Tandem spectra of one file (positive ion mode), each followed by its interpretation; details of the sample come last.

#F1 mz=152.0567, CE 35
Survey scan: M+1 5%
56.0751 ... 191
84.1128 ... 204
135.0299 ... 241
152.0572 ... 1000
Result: Composition C5H6N5O+; not identified further. A better scan would help confirm this. Elutes at 2.4 min.

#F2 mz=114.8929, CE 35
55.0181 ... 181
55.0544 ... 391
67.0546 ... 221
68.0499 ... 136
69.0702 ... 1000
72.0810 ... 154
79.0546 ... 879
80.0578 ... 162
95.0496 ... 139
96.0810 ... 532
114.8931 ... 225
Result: Unassigned. Elutes at 2.4 min.

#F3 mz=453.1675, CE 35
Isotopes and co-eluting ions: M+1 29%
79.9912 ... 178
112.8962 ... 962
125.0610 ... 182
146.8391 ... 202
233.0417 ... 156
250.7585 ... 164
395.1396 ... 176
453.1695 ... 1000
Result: Best ion formula, uncertain: C24H30KO6+. Another ion of the same compound would help confirm this. Much of the strong signal is not assigned to this ion. Elutes at 2.4 min.

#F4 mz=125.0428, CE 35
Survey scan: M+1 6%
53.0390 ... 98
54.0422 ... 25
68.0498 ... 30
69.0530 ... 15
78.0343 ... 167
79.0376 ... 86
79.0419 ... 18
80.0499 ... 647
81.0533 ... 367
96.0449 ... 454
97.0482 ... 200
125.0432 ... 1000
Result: [M+H]+ of C6H5NO2; best candidate, uncertain: nicotinic acid, O=C(O)c1cccnc1. Class: Pyridines and derivatives. The selected precursor is its M+1 isotope peak. Estimated probability 0.70. Elutes at 2.4 min.

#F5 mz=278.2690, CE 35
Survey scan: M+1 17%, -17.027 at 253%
57.0702 ... 355 [C4H9+]
59.0495 ... 1000 [C3H7O+]
71.0859 ... 287 [C5H11+]
85.1016 ... 208 [C6H13+]
103.0759 ... 741 [C5H11O2+]
116.1578 ... 40
121.0863 ... 124 [C5H13O3+]
123.8614 ... 35
132.1551 ... 36
219.0577 ... 81
Result: Tentatively 1-[2-(2-methoxyethoxy)ethoxy]decane, CCCCCCCCCCOCCOCCOC or a related isomer (C15H32O3, [M+NH4]+). Class: Organooxygen compounds. Estimated probability 0.52. Elutes at 2.4 min.
Chance of each structure for C15H32O3 [M+NH4]+: 1-[2-(2-methoxyethoxy)ethoxy]decane, CCCCCCCCCCOCCOCCOC 0.52; 2-(1-decoxypropan-2-yloxy)ethanol, CCCCCCCCCCOCC(C)OCCO 0.04; none of these 0.44

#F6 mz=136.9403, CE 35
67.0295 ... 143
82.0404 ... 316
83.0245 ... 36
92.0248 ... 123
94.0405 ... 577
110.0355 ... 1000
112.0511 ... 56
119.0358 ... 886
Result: Not annotated. The spectrum may be mixed. Elutes at 2.5 min.

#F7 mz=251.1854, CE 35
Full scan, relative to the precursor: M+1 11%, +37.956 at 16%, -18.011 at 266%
57.0337 ... 199 [C3H5O+]
58.0249 ... 46
59.0495 ... 1000 [C3H7O+]
74.0492 ... 42
76.9485 ... 49
91.8703 ... 47
99.0808 ... 51 [C6H11O+]
114.8934 ... 57
117.0910 ... 80 [C6H13O2+]
126.9782 ... 48
134.9551 ... 48
160.8749 ... 47
200.0474 ... 48
Result: Tentatively Tetrapropylene glycol, CC(O)COC(C)COC(C)COC(C)CO or a related isomer (C12H26O5, [M+H]+). Class: Organooxygen compounds. Estimated probability 0.51. Elutes at 2.5 min.
Chance of each structure for C12H26O5 [M+H]+: Tetrapropylene glycol, CC(O)COC(C)COC(C)COC(C)CO 0.37; CC(O)COCC(C)OC(C)COCC(C)O 0.07; 1-[2-[2-(2-hydroxypropoxy)propoxy]propoxy]propan-2-ol, CC(O)COCC(C)OCC(C)OCC(C)O 0.06; 3-[3-[3-(3-hydroxypropoxy)propoxy]propoxy]propan-1-ol, OCCCOCCCOCCCOCCCO 0.04; none of these 0.46

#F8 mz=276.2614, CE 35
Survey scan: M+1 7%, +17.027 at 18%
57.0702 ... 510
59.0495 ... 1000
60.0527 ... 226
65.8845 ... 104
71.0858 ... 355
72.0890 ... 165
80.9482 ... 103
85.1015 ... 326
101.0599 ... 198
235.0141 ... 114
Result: Likely formula C16H34O3 ([M+H]+, ion C16H35O3+). The selected precursor is its M+1 isotope peak. Estimated probability 0.91. Elutes at 2.5 min.

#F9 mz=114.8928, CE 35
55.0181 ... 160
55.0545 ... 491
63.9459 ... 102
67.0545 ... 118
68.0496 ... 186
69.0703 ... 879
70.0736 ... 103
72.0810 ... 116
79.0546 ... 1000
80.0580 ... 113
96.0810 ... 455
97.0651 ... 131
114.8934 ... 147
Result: No confident match or formula. The spectrum may be mixed. Elutes at 2.5 min.

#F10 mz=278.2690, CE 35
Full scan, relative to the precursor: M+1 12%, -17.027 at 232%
57.0703 ... 417 [C4H9+]
57.8928 ... 41
59.0495 ... 1000 [C3H7O+]
63.0608 ... 34
71.0859 ... 287 [C5H11+]
85.1017 ... 302 [C6H13+]
103.0759 ... 768 [C5H11O2+]
121.0863 ... 120 [C5H13O3+]
149.0236 ... 88
184.9131 ... 39
193.8994 ... 40
201.0468 ... 61
203.2155 ... 36
219.0575 ... 119
Result: Tentatively 1-[2-(2-methoxyethoxy)ethoxy]decane, CCCCCCCCCCOCCOCCOC or a related isomer (C15H32O3, [M+NH4]+). Class: Organooxygen compounds. Estimated probability 0.52. Elutes at 2.5 min.
Chance of each structure for C15H32O3 [M+NH4]+: 1-[2-(2-methoxyethoxy)ethoxy]decane, CCCCCCCCCCOCCOCCOC 0.52; 2-(1-decoxypropan-2-yloxy)ethanol, CCCCCCCCCCOCC(C)OCCO 0.04; none of these 0.44

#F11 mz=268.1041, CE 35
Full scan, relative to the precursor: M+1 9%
57.0339 ... 16
119.0355 ... 10
136.0625 ... 1000 [C5H6N5+]
268.1051 ... 62 [C10H14N5O4+ (precursor)]
Result: [M+H]+ of C10H13N5O4; best candidate, uncertain: Adenosine, Nc1ncnc2c1ncn2C1OC(CO)C(O)C1O. Estimated probability 0.54. Elutes at 2.5 min.
Chance of each structure for C10H13N5O4 [M+H]+: Adenosine, Nc1ncnc2c1ncn2C1OC(CO)C(O)C1O 0.54; none of these 0.46

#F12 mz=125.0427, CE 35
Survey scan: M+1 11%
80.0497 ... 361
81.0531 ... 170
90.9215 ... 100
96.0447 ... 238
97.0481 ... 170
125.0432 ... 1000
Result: Likely nicotinic acid, O=C(O)c1cccnc1 (C6H5NO2, [M+H]+). Class: Pyridines and derivatives. The selected precursor is its M+1 isotope peak. Estimated probability 0.70. Elutes at 2.5 min.

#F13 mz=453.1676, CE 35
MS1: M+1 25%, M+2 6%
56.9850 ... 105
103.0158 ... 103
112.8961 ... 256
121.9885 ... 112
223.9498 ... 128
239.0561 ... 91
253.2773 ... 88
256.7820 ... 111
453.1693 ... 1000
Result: Best ion formula, uncertain: C24H30KO6+. Another ion of the same compound would help confirm this. Elutes at 2.5 min.

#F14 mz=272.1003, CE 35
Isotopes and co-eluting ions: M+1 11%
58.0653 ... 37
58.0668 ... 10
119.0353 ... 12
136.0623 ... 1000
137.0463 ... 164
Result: Unknown. Elutes at 2.6 min.

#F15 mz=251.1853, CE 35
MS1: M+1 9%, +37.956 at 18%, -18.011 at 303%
56.9455 ... 53
57.0337 ... 178 [C3H5O+]
59.0495 ... 1000 [C3H7O+]
117.0914 ... 99 [C6H13O2+]
165.8197 ... 50
226.0168 ... 51
Result: Tentatively Tetrapropylene glycol, CC(O)COC(C)COC(C)COC(C)CO or a related isomer (C12H26O5, [M+H]+). Class: Organooxygen compounds. Estimated probability 0.51. Elutes at 2.6 min.
Chance of each structure for C12H26O5 [M+H]+: Tetrapropylene glycol, CC(O)COC(C)COC(C)COC(C)CO 0.38; CC(O)COCC(C)OC(C)COCC(C)O 0.07; 1-[2-[2-(2-hydroxypropoxy)propoxy]propoxy]propan-2-ol, CC(O)COCC(C)OCC(C)OCC(C)O 0.06; 3-[3-[3-(3-hydroxypropoxy)propoxy]propoxy]propan-1-ol, OCCCOCCCOCCCOCCCO 0.04; none of these 0.45

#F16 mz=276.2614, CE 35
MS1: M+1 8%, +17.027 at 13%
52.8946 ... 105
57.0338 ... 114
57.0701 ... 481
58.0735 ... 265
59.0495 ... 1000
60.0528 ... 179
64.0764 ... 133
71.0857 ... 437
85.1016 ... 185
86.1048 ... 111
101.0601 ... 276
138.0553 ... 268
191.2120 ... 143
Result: Likely formula C16H34O3 ([M+H]+, ion C16H35O3+). The selected precursor is its M+1 isotope peak. Estimated probability 0.91. Elutes at 2.6 min.

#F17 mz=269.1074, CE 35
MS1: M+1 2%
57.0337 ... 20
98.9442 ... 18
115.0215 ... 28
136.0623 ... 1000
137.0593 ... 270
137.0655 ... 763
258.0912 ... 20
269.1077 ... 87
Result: Likely Adenosine, Nc1ncnc2c1ncn2C1OC(CO)C(O)C1O (C10H13N5O4, [M+H]+). The selected precursor is its M+1 isotope peak. Estimated probability 0.73. Elutes at 2.6 min.

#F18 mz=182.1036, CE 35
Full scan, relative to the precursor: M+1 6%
86.9263 ... 12
94.0404 ... 24
110.0353 ... 44 [C4H4N3O+ (loss of C3H8N2)]
119.0353 ... 22
137.0464 ... 1000 [C5H5N4O+ (loss of C2H7N)]
Result: Best ion formula, uncertain: C7H12N5O+. Estimated probability 0.68. Elutes at 2.6 min.

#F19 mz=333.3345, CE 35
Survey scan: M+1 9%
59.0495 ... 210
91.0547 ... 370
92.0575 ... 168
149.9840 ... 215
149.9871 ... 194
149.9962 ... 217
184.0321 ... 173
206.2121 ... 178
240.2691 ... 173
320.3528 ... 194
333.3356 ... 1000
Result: Composition C23H42N+; not identified further. The selected precursor is its M+1 isotope peak. Elutes at 2.6 min.

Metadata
Organism: Vibrio cholerae
Mass spectrometer: Thermo Fusion Orbitrap
Sample: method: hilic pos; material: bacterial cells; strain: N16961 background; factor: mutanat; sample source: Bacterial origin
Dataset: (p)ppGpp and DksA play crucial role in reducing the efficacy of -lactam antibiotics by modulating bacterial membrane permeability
